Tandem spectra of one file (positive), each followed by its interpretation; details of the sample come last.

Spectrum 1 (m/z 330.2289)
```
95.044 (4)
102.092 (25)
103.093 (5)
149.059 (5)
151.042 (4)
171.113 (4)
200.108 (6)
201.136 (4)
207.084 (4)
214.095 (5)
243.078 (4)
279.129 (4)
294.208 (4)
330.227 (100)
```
The ion is C17H32NO5+. A better scan would help confirm this. RT = 157 s

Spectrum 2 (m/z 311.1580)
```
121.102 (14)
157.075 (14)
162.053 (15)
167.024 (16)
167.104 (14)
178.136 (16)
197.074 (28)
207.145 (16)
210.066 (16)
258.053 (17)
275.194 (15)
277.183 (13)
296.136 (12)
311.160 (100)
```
The ion is C13H24N2NaO5+. Another ion of the same compound would help confirm this. RT = 161 s

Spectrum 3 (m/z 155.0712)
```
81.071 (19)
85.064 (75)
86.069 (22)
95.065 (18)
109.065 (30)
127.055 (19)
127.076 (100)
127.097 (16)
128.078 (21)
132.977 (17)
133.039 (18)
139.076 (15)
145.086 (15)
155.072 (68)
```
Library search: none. Formula candidates: C8H11O3+ (47% of fragment height). Top candidate: [M+H]+ of C8H10O3. Assuming C8H11O3+: fragment formulas: 127.076 C7H11O2+, 109.065 C7H9O+, 85.064 C5H9O+, 81.071 C6H9+. Precursor loses CO to 127.076, CH2O2 to 109.065, C2H2O3 to 81.071. RT = 151 s

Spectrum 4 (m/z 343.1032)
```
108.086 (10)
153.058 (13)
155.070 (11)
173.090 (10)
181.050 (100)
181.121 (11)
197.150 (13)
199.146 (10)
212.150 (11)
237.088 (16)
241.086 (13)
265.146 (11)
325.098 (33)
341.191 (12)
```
Tentative composition C15H19O9+. A better scan would help confirm this. RT = 174 s

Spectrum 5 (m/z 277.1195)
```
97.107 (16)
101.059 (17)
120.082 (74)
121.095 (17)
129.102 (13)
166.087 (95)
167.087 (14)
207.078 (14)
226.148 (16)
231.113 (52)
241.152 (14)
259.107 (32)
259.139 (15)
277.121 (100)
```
Likely formula C14H16N2O4 ([M+H]+, ion C14H17N2O4+). Likely class: Carboxylic acids and derivatives. Confidence 0.79. RT = 155 s.
Assigned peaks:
  101.059 C5H9O2+
  120.082 C8H10N+
  129.102 C6H13N2O+
  166.087 C9H12NO2+
  167.087 C13H11+
  207.078 C10H11N2O3+ (C4H6O lost)
  231.113 C13H15N2O2+ (CH2O2 lost)
  259.107 C14H15N2O3+ (H2O lost)
  277.121 C14H17N2O4+ (precursor)

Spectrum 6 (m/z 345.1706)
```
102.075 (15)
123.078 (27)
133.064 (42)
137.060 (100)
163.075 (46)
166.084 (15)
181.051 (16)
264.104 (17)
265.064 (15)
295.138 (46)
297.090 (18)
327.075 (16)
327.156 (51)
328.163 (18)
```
The ion is C20H25O5+. Some main peaks are unassigned, so the spectrum may be mixed. RT = 180 s

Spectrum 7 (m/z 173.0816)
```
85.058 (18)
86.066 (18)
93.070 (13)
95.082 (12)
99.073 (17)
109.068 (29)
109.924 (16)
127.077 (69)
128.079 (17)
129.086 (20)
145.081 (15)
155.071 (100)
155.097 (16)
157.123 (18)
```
Likely formula C8H12O4 ([M+H]+, ion C8H13O4+). RT = 158 s

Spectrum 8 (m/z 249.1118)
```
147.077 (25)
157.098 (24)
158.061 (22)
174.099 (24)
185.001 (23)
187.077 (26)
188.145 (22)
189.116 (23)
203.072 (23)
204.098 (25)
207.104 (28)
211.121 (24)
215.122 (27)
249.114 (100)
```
Tentative composition C14H17O4+. A better scan would help confirm this. Some main peaks are unassigned, so the spectrum may be mixed. RT = 166 s

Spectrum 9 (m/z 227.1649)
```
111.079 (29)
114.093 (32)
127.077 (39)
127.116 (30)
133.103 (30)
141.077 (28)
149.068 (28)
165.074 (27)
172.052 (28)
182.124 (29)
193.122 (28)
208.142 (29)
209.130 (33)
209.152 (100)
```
Tentative composition C13H23O3+. Some main peaks are unassigned, so the spectrum may be mixed. RT = 163 s

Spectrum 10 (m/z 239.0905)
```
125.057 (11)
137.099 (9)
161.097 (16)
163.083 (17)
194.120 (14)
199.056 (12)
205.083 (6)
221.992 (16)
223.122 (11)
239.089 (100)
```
Tentative composition C10H16NaO5+. Another ion of the same compound would help confirm this. RT = 173 s

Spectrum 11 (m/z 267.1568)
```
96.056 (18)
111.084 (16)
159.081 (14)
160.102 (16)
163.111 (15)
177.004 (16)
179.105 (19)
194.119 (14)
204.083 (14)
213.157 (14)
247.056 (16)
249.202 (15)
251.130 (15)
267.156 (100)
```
Tentative composition C15H23O4+. A better scan would help confirm this. Some main peaks are unassigned, so the spectrum may be mixed. RT = 154 s

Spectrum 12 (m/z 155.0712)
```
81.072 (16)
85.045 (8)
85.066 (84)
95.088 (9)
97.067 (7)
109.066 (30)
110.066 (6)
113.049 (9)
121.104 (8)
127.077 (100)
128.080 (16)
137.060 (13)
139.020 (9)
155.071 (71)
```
The ion is C8H11O3+. A better scan would help confirm this. Confidence 0.96. RT = 158 s.
Assigned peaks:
  81.072 C6H9+ (C2H2O3 lost)
  85.066 C5H9O+ (C3H2O2 lost)
  109.066 C7H9O+ (CH2O2 lost)
  127.077 C7H11O2+ (CO lost)
  137.060 C8H9O2+ (H2O lost)
  155.071 C8H11O3+ (precursor)

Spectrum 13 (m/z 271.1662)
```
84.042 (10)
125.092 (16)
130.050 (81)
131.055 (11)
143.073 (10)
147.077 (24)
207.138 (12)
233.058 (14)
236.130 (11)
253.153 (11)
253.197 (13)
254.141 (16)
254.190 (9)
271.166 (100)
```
Likely formula C13H22N2O4 ([M+H]+, ion C13H23N2O4+). Confidence 0.82. RT = 187 s.
Assigned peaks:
  130.050 C5H8NO3+
  147.077 C5H11N2O3+
  236.130 C13H18NO3+ (H2O + NH3 lost)
  253.153 C13H21N2O3+ (H2O lost)
  254.141 C13H20NO4+ (NH3 lost)
  271.166 C13H23N2O4+ (precursor)

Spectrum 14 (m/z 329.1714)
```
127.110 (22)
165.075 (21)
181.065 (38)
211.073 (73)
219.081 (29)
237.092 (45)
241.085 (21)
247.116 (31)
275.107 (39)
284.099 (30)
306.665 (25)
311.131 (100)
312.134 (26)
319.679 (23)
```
Tentative composition C15H25N2O6+. A better scan would help confirm this. RT = 183 s

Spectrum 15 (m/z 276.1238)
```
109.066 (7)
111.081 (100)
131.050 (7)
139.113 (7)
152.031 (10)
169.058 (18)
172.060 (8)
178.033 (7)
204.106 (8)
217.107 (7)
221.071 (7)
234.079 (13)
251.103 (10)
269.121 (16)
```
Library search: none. Formula: undetermined. Precursor loses C3H6 to 234.079. RT = 169 s

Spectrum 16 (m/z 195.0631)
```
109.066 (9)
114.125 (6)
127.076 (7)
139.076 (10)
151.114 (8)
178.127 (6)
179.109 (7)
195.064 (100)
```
The ion is C8H12NaO4+. Another ion of the same compound would help confirm this. RT = 173 s

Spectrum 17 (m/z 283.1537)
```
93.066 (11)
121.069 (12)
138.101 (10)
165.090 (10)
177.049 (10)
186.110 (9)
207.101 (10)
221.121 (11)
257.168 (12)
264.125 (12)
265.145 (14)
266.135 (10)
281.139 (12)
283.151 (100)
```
Tentative composition C15H23O5+. RT = 154 s

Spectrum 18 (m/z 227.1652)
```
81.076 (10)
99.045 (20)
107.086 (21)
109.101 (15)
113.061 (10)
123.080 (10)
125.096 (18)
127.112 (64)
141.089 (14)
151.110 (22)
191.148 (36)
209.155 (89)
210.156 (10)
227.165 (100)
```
Tentative composition C13H23O3+. Confidence 0.87. RT = 180 s.
Assigned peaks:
  99.045 C5H7O2+
  107.086 C8H11+
  109.101 C8H13+
  113.061 C6H9O2+
  123.080 C8H11O+
  125.096 C8H13O+
  127.112 C8H15O+
  209.155 C13H21O2+ (H2O lost)
  227.165 C13H23O3+ (precursor)

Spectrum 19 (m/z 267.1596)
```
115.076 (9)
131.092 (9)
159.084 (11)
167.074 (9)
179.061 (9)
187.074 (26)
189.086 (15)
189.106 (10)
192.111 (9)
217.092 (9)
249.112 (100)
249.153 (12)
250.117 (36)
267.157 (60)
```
Tentative composition C15H23O4+. A better scan would help confirm this. Some main peaks are unassigned, so the spectrum may be mixed. RT = 173 s

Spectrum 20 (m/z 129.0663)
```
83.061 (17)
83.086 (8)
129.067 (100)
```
Likely formula C5H8N2O2 ([M+H]+, ion C5H9N2O2+). A better scan would help confirm this. Confidence 0.83. RT = 168 s.
Assigned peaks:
  83.061 C4H7N2+ (CH2O2 lost)
  129.067 C5H9N2O2+ (precursor)

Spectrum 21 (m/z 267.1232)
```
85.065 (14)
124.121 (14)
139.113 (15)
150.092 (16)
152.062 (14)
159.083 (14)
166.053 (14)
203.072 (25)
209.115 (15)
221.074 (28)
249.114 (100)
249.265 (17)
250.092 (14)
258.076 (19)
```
Tentative composition C14H19O5+. A better scan would help confirm this. RT = 166 s

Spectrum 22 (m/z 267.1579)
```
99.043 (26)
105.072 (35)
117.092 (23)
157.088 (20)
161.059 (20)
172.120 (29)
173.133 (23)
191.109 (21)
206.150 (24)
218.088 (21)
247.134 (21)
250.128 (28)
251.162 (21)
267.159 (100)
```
Tentative composition C15H23O4+. A better scan would help confirm this. RT = 151 s

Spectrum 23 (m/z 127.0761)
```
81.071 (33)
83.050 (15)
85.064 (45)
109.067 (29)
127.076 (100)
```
Likely formula C7H10O2 ([M+H]+, ion C7H11O2+). Likely class: Organooxygen compounds. A better scan would help confirm this. Confidence 0.72. RT = 158 s.
Assigned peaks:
  81.071 C6H9+ (CH2O2 lost)
  83.050 C5H7O+ (C2H4O lost)
  85.064 C5H9O+ (C2H2O lost)
  127.076 C7H11O2+ (precursor)
Structure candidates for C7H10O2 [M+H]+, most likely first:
  5-methylhex-4-ene-2,3-dione, CC(=O)C(=O)C=C(C)C: 0.42
  3-methylhex-3-ene-2,5-dione, CC(=O)C=C(C)C(C)=O: 0.11
  hept-3-ene-2,6-dione, CC(=O)C=CCC(C)=O: 0.04
  none of these: 0.43

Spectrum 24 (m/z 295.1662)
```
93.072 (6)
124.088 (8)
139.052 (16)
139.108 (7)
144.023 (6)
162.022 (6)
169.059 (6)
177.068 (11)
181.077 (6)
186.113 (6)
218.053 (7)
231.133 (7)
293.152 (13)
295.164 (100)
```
Likely formula C15H22N2O4 ([M+H]+, ion C15H23N2O4+). A better scan would help confirm this. Confidence 0.80. RT = 186 s.
Assigned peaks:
  93.072 C7H9+
  139.052 C6H7N2O2+
  169.059 C7H9N2O3+
  177.068 C9H9N2O2+
  181.077 C12H9N2+
  186.113 C9H16NO3+
  231.133 C10H19N2O4+ (C5H4 lost)
  295.164 C15H23N2O4+ (precursor)

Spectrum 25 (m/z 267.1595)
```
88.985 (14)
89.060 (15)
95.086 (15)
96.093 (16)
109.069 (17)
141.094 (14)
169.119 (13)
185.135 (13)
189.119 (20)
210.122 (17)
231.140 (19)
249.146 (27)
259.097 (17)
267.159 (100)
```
Likely formula C15H22O4 ([M+H]+, ion C15H23O4+). RT = 189 s

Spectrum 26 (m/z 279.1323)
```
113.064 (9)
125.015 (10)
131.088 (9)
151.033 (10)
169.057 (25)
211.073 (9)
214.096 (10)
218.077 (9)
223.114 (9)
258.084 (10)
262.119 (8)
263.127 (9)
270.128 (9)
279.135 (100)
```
Tentative composition C12H20N2NaO4+. A better scan would help confirm this. RT = 171 s

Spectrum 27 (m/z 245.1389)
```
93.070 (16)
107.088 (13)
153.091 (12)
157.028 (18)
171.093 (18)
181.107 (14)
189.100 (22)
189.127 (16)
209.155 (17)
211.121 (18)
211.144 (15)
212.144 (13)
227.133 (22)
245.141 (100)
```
Tentative composition C12H21O5+. A better scan would help confirm this. Some main peaks are unassigned, so the spectrum may be mixed. RT = 175 s

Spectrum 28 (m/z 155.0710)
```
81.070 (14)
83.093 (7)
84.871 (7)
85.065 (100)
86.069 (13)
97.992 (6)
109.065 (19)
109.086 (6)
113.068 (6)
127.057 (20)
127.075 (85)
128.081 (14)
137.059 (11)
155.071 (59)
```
The ion is C8H11O3+. A better scan would help confirm this. Confidence 0.97. RT = 156 s.
Assigned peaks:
  81.070 C6H9+ (C2H2O3 lost)
  85.065 C5H9O+ (C3H2O2 lost)
  109.065 C7H9O+ (CH2O2 lost)
  127.075 C7H11O2+ (CO lost)
  137.059 C8H9O2+ (H2O lost)
  155.071 C8H11O3+ (precursor)

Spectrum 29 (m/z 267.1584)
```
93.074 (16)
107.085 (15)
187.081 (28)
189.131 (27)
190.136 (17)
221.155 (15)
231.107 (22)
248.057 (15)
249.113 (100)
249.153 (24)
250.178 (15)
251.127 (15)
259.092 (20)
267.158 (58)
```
Tentative composition C15H23O4+. Some main peaks are unassigned, so the spectrum may be mixed. RT = 172 s

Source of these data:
Organism: Homo sapiens
Instrument: maXis
Study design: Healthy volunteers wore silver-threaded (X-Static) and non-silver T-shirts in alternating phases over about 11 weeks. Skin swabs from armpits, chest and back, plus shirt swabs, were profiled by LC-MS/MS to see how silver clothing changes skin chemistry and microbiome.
Clinical group: healthy
Time: Week 10
Method: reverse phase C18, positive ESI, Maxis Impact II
Material: skin swab, armpit
Title: Lululemon clothes study
Tags: clothes, beauty
